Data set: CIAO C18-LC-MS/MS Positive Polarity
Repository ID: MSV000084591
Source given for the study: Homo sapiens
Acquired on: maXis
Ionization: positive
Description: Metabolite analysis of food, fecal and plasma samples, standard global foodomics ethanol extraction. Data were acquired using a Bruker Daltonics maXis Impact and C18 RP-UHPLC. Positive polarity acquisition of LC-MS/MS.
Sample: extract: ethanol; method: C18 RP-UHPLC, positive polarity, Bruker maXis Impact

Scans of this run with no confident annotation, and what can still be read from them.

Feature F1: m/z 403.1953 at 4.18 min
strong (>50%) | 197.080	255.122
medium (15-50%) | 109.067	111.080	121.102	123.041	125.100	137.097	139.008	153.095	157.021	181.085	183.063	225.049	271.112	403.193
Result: Small ions: 109.067 C7H9O+. No formula scored well. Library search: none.

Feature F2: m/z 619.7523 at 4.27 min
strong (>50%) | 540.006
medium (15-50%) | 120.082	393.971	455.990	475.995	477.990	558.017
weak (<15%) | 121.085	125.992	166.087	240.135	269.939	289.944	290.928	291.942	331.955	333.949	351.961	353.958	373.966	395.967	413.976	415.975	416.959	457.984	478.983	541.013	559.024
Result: Likely inorganic or metal-containing ion.

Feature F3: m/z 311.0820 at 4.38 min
strong (>50%) | 156.078 [C6H10N3O2+ (*Nc1cc(OC)nc(OC)n1)]
medium (15-50%) | 92.051 [C6H6N+ (*c1ccc(N)cc1)]	108.045 [C6H6NO+]	156.012 [C6H6NO2S+ (*S(=O)(=O)c1ccc(N)cc1)]
weak (<15%) | 93.056	109.048	127.050 [C5H7N2O2+]	141.054	154.062 [C6H8N3O2+ (*Nc1cc(OC)nc(OC)n1)]	155.070	157.016	157.080	173.059	218.024 [C6H8N3O4S+ (*S(=O)(=O)Nc1cc(OC)nc(OC)n1)]	230.081	245.104 [C12H13N4O2+ (loss of H2O2S)]	311.082 [C12H15N4O4S+ (precursor)]
Result: [M+H]+ of C12H14N4O4S, probably Sulfadimethoxine, COc1cc(NS(=O)(=O)c2ccc(N)cc2)nc(OC)n1. Likely class: Benzene and substituted derivatives.
Ranked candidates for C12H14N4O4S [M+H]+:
- Sulfadimethoxine, COc1cc(NS(=O)(=O)c2ccc(N)cc2)nc(OC)n1 0.79
- sulphamoprine, COc1cc(OC)nc(NS(=O)(=O)c2ccc(N)cc2)n1 0.09
- Sulfadoxine, COc1ncnc(NS(=O)(=O)c2ccc(N)cc2)c1OC 0.05
- other 0.07

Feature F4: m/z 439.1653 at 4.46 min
strong (>50%) | 207.093
weak (<15%) | 97.063	115.077	124.076	137.060	139.007	139.076	169.054 [C8H10ClN2+]	180.082 [C13H10N+]	181.084 [C6H9N6O+]	190.066 [C14H8N+]	192.078	193.080	205.079 [C13H14Cl+]	206.085	208.094	209.081	235.101	237.108	251.127	253.106	253.143	265.110	266.113	267.122	281.103	377.126	381.194
Result: Tentatively CC(O)CCc1nc(Cl)c(CO)n1Cc1ccc(-c2ccccc2-c2nn[nH]n2)cc1 or a related isomer (C22H23ClN6O2, [M+H]+).
Ranked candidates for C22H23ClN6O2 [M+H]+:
- CC(O)CCc1nc(Cl)c(CO)n1Cc1ccc(-c2ccccc2-c2nn[nH]n2)cc1 0.41
- CCCC(O)c1nc(Cl)c(CO)n1Cc1ccc(-c2ccccc2-c2nn[nH]n2)cc1 0.06
- other 0.53

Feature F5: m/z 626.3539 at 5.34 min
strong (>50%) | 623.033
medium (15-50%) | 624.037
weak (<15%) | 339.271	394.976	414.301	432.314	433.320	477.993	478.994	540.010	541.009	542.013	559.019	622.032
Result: Likely formula C32H51NO11 ([M+H]+, ion C32H52NO11+). Much of the strong signal is not assigned to this ion.

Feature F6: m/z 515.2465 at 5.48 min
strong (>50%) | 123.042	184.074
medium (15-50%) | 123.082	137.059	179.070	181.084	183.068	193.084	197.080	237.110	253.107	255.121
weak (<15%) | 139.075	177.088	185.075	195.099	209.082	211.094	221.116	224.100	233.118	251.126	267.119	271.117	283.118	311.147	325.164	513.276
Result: No formula scored well. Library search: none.

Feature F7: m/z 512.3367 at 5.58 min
strong (>50%) | 184.075 [C5H15NO4P+]
medium (15-50%) | 104.108 [C5H14NO+]	512.337 [C24H51NO8P+ (precursor)]
weak (<15%) | 86.097 [C5H12N+]	101.061	109.067	111.082	123.043	123.082	125.001 [C2H6O4P+]	137.060	166.068	179.106	181.083	185.079	205.085	209.080	223.097	237.110	251.125	255.121	265.105	267.127	279.126	281.140	295.154	325.160	494.329 [C24H49NO7P+ (loss of H2O)]
Result: Likely formula C24H50NO8P ([M+H]+, ion C24H51NO8P+).

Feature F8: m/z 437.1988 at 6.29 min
strong (>50%) | 437.198 [C24H30NaO6+ (precursor)]
weak (<15%) | 97.065 [C6H9O+]	98.068	111.083	123.045	123.083	124.085	125.061 [C7H9O2+]	125.095 [C6H14NaO+]	137.058	139.010	140.048	163.114 [C11H15O+]	165.094	179.070	191.107	209.079	223.095 [C10H16NaO4+]	235.135	237.113	249.107	251.127	265.107	267.120	277.146 [C16H21O4+]	379.186	381.168 [C21H26NaO5+ (loss of C3H4O)]	435.235
Result: Best ion formula, uncertain: C24H30NaO6+. A better scan would help confirm this.
